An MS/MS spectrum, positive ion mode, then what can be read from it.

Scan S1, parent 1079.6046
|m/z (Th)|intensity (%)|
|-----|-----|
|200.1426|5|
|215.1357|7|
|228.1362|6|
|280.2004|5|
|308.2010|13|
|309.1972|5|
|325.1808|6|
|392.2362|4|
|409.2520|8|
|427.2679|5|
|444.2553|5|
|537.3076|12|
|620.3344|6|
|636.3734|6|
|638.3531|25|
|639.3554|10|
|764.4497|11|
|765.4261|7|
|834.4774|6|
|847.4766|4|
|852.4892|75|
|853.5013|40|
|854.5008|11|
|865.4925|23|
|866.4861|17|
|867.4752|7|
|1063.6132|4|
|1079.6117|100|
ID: Ion C49H83N12O15+, likely [M+H]+ of C49H82N12O15; structure open. Likely class: Polypeptides. This scan alone may not settle the call. tR 4.2 min.
Structure candidates for C49H82N12O15 [M+H]+, most likely first: CCC(C)C(NC(=O)C(N)CC(N)=O)C(=O)N1CCCC1C(=O)N1CCCC1C(=O)NC(CC(C)C)C(=O)NC(C(=O)NC(CCC(N)=O)C(=O)NC(C(=O)N1CCCC1C(=O)NC(C(=O)O)C(C)C)C(C)O)C(C)O (28%); none of these (72%)
Fragment ions: 1079.6117: C49H83N12O15+ (precursor); 228.1362: C15H18NO+; 200.1426: C14H18N+

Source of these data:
Sample origin: Staphylococcus aureus
Acquired on: impact
Sample metadata: method: positive polarity, MS2; strain: D712; time: 3.00 h; medium: RPMI + 10% LB
Study: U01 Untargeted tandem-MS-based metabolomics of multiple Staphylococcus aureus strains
